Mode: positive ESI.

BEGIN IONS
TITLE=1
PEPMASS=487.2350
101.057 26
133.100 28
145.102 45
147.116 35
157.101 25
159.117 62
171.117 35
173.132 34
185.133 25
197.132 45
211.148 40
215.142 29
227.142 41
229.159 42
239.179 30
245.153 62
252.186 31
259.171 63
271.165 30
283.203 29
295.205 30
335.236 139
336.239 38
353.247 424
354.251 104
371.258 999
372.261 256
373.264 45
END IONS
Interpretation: Ion formula probably C24H39O8S+. A better scan would help confirm this. Elutes at 4.5 min.

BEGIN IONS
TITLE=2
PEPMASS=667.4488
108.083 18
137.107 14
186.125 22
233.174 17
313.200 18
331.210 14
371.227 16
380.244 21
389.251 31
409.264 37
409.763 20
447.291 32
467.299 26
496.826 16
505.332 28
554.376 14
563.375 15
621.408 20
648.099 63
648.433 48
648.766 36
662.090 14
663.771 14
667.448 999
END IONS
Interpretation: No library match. No formula scored well. Neutral losses: C2H6O to 621.408. By mass alone: 137.107 C8H13N2+. Elutes at 10.7 min.

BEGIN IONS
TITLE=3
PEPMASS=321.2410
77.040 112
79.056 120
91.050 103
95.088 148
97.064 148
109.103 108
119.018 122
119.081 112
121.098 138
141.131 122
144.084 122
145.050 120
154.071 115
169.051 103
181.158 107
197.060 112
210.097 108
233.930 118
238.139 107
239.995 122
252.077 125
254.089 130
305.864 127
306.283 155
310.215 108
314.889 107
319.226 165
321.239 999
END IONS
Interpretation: Ion formula probably C18H34NaO3+. Another ion of the same compound would help confirm this. Much of the strong signal is not assigned to this ion. Elutes at 7.4 min.

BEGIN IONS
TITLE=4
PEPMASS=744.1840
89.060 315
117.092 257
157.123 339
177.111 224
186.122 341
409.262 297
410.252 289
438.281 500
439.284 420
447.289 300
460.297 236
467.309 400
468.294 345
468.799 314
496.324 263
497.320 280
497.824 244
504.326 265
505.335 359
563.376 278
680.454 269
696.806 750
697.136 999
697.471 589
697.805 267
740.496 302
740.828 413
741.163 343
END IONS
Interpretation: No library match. No formula scored well. By mass alone: 157.123 C9H17O2+, 89.060 C4H9O2+. Often a marker: 89.060 (polyethylene glycol unit); isomers are possible. Elutes at 10.7 min.

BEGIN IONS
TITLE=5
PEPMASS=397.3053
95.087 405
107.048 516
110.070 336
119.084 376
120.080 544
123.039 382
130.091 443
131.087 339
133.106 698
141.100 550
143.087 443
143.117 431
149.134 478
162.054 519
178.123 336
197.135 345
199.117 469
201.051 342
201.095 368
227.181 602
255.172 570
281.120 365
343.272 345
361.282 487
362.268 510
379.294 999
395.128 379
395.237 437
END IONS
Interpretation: Ion formula probably C22H41N2O4+. Elutes at 3.4 min.

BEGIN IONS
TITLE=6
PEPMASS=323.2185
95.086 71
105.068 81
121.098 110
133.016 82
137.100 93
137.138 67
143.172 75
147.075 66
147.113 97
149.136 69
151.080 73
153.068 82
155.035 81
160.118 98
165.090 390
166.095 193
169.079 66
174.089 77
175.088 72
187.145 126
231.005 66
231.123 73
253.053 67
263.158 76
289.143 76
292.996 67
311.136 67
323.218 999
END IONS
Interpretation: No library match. No formula scored well. By mass alone: 147.075 C5H11N2O3+, 95.086 C7H11+. Elutes at 5.8 min.

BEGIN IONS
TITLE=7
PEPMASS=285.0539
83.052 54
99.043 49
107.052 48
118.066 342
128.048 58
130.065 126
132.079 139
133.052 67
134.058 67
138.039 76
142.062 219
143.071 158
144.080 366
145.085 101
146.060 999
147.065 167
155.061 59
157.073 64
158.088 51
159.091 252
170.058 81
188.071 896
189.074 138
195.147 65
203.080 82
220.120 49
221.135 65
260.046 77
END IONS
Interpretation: [M+H]+ of C11H12N2O5S, probably 3-(1H-indol-3-yl)-2-(sulfoamino)propanoic acid, O=C(O)C(Cc1c[nH]c2ccccc12)NS(=O)(=O)O. (p = 0.70). Elutes at 0.7 min.
Peak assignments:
  m/z 118.066 C8H8N+ from *c1c[nH]c2ccccc12
  m/z 130.065 C9H8N+ indolylmethyl (quinolinium)
  m/z 138.039 C3H8NO5+
  m/z 143.071 C7H11O3+
  m/z 144.080 C10H10N+
  m/z 146.060 C9H8NO+
  m/z 155.061 C10H7N2+
  m/z 159.091 C10H11N2+ tryptophan immonium
  m/z 188.071 C11H10NO2+ from *C(Cc1c[nH]c2ccccc12)C(=O)O
  m/z 203.080 C11H11N2O2+ from *NC(Cc1c[nH]c2ccccc12)C(=O)O
Ranked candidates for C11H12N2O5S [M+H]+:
  3-(1H-indol-3-yl)-2-(sulfoamino)propanoic acid, O=C(O)C(Cc1c[nH]c2ccccc12)NS(=O)(=O)O (0.70)
  not listed (0.30)

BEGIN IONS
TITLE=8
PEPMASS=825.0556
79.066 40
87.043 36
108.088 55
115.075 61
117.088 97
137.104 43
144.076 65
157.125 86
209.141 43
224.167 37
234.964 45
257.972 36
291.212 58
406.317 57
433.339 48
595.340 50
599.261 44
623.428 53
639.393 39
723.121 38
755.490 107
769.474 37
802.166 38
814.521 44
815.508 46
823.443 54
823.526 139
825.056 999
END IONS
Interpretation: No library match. No formula scored well. By mass alone: 144.076 C5H10N3O2+. Elutes at 8.5 min.

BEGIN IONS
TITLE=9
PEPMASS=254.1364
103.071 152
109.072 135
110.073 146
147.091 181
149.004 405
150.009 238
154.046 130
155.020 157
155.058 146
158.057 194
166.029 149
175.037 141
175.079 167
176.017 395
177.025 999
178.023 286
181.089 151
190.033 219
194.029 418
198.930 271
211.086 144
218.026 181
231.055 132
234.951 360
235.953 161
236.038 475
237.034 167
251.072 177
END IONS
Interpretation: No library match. No formula scored well. By mass alone: 147.091 C9H11N2+. Elutes at 2.9 min.

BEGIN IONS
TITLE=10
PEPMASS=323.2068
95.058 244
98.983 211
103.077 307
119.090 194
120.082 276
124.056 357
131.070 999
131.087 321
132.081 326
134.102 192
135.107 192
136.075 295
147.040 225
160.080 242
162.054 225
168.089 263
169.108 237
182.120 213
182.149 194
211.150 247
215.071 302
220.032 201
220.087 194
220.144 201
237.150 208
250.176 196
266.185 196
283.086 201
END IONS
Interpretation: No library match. No formula scored well. By mass alone: 132.081 C9H10N+, 120.082 C8H10N+. Often a marker: 120.082 (phenylalanine immonium); isomers are possible. Elutes at 3.8 min.

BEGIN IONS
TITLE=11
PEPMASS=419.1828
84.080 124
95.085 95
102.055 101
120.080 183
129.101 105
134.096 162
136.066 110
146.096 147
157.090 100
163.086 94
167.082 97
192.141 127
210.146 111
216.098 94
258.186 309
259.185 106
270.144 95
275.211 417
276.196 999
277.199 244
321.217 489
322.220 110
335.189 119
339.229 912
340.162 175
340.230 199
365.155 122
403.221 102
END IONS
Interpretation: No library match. No formula scored well. By mass alone: 146.096 C10H12N+, 134.096 C9H12N+, 120.080 C8H10N+, 102.055 C4H8NO2+, 95.085 C7H11+, 84.080 C5H10N+. Often a marker: 120.080 (phenylalanine immonium); isomers are possible. Elutes at 2.8 min.

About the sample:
Organism or sample type: Mus musculus
Acquired on: maXis
Method: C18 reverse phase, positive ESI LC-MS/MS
Treatment stage: Post-treatment
Treatment: 6SL in drinking water
Material: feces
Time: day after treatment: d13
